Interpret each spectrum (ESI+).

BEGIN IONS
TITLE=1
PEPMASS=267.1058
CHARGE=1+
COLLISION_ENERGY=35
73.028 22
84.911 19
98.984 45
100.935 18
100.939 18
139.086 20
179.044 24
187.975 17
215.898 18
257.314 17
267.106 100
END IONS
Ion formula probably C9H16N4NaO4+. Likely class: Carboxylic acids and derivatives. This ion alone may not settle the call. Eluted at 5.0 min.
Fragment ions: 73.028 C3H5O2+; 139.086 C7H11N2O+; 179.044 C8H7N2O3+ (loss of CH9N2NaO); 267.106 C9H16N4NaO4+ precursor

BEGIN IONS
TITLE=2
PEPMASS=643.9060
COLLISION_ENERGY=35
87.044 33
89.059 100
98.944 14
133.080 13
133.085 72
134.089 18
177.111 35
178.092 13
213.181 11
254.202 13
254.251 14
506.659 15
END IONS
Unassigned. The spectrum may be mixed. Eluted at 5.0 min.

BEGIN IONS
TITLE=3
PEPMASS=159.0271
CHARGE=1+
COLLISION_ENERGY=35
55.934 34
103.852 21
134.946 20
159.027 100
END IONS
Ion formula C5H4N4NaO+; adduct and structure open. This ion alone may not settle the call. Eluted at 5.0 min.

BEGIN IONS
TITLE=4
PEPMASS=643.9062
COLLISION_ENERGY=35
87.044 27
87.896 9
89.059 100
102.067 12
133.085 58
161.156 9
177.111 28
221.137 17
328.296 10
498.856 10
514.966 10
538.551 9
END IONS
Unassigned. The spectrum may be mixed. Eluted at 5.0 min.

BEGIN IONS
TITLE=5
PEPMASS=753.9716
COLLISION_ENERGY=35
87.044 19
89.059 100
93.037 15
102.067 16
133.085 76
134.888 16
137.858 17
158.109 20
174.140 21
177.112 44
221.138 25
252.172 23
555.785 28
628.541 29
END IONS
No annotation. The spectrum may be mixed. Eluted at 5.0 min.

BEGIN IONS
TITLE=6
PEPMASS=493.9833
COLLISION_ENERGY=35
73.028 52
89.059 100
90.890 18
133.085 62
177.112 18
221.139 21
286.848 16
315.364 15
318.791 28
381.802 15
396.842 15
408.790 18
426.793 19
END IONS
Not annotated. The spectrum may be mixed. Eluted at 5.0 min.

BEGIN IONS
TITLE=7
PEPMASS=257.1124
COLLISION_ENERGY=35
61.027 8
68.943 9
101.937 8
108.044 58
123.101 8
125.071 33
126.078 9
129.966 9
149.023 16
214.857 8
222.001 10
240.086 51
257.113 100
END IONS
[M+H]+ of C11H16N2O5; best candidate, uncertain: 1-(beta-Ribofuranosyl)-1,4-dihydronicotinamide, NC(=O)C1=CN(C2OC(CO)C(O)C2O)C=CC1. Eluted at 5.0 min.
Fragment ions: 108.044 C6H6NO+; 125.071 C6H9N2O+; 149.023 C8H5O3+; 240.086 C11H14NO5+ (loss of NH3); 257.113 C11H17N2O5+ precursor
Chance of each structure for C11H16N2O5 [M+H]+: 1-(beta-Ribofuranosyl)-1,4-dihydronicotinamide, NC(=O)C1=CN(C2OC(CO)C(O)C2O)C=CC1 55%; NC(=O)C1=CN(C2(O)COC(CO)C2O)C=CC1 3%; none of these 42%

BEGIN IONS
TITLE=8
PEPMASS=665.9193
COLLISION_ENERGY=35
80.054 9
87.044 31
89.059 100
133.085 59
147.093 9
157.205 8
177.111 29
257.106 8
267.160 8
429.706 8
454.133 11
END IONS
No confident match or formula. The spectrum may be mixed. Eluted at 5.0 min.

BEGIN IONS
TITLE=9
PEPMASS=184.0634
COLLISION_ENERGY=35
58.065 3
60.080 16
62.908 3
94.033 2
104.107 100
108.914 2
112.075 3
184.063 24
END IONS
Likely choline sulfate, C[N+](C)(C)CCOS(=O)(=O)[O-] (C5H13NO4S, [M+H]+). Likely class: Organic sulfuric acids and derivatives. Eluted at 5.0 min.
Fragment ions: 60.080 C3H10N+ protonated trimethylamine; 104.107 C5H14NO+ choline; 184.063 C5H14NO4S+ precursor
Chance of each structure for C5H13NO4S [M+H]+: choline sulfate, C[N+](C)(C)CCOS(=O)(=O)[O-] 82%; none of these 18%

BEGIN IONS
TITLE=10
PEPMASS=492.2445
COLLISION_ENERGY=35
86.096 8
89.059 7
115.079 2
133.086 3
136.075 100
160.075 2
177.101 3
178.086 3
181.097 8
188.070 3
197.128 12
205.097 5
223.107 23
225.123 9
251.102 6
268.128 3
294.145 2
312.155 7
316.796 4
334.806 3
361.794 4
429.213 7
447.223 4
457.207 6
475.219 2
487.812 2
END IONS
Likely formula C23H33N5O7 ([M+H]+, ion C23H34N5O7+). Likely class: Polypeptides. Eluted at 5.0 min.
Fragment ions: 86.096 C5H12N+; 89.059 C4H9O2+; 136.075 C8H10NO+; 181.097 C9H13N2O2+; 197.128 C10H17N2O2+; 205.097 C11H13N2O2+; 223.107 C11H15N2O3+; 225.123 C11H17N2O3+; 251.102 C12H15N2O4+; 457.207 C23H29N4O6+ (loss of H2O + NH3)
Chance of each structure for C23H33N5O7 [M+H]+: CC(C)CC(NC(=O)C1CCC(=O)N1)C(=O)NC(CO)C(=O)NC(Cc1ccc(O)cc1)C(N)=O (in silico) 14%; none of these 86%

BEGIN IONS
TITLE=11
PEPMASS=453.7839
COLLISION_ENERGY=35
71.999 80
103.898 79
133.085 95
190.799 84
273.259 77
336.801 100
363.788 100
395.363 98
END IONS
Reads as inorganic or metal-containing ion. A better scan would help confirm this. Eluted at 5.0 min.

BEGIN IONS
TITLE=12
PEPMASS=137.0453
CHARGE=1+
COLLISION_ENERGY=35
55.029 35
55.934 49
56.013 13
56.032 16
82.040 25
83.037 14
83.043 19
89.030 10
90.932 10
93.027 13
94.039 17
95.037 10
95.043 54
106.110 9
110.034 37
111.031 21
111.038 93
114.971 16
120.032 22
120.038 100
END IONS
Ion formula C5H5N4O+; adduct and structure open. Much of the strong signal is not assigned to this ion. Eluted at 5.0 min.

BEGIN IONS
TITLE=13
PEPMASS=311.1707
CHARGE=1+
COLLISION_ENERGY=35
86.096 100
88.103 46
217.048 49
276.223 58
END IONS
Ion formula C14H23N4O4+; adduct and structure open. A better scan would help confirm this. Much of the strong signal is not assigned to this ion. Eluted at 5.0 min.

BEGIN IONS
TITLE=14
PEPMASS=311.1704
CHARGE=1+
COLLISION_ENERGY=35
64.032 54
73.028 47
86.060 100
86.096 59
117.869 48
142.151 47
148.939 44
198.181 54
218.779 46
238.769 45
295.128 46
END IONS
Ion formula C14H23N4O4+; adduct and structure open. A better scan would help confirm this. Much of the strong signal is not assigned to this ion. Eluted at 5.0 min.

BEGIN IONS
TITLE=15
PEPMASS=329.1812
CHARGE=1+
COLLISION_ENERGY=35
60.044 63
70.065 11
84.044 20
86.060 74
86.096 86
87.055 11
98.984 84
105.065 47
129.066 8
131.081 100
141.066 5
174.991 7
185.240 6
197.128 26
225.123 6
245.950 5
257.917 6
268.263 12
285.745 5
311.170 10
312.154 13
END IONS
Likely formula C14H24N4O5 ([M+H]+, ion C14H25N4O5+). Eluted at 5.0 min.
Fragment ions: 60.044 C2H6NO+; 70.065 C4H8N+; 84.044 C4H6NO+; 86.060 C4H8NO+; 86.096 C5H12N+; 87.055 C3H7N2O+; 105.065 C3H9N2O2+; 129.066 C5H9N2O2+; 131.081 C5H11N2O2+; 141.066 C6H9N2O2+; 197.128 C10H17N2O2+; 225.123 C11H17N2O3+; 311.170 C14H23N4O4+ (loss of H2O); 312.154 C14H22N3O5+ (loss of NH3)

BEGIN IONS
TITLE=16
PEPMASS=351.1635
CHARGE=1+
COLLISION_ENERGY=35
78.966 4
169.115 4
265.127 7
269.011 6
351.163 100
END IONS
Ion formula C14H24N4NaO5+; adduct and structure open. This ion alone may not settle the call. Eluted at 5.0 min.

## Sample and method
Source: Homo sapiens
Instrument: Obitrap ID-X Tribrid
Run details: method: HILIC, positive ESI, metabolomics; time: 2-10 days (fresh, pre-placement); clinical group: deceased body donor; decomposition stage: Fresh; material: tibial bone
Data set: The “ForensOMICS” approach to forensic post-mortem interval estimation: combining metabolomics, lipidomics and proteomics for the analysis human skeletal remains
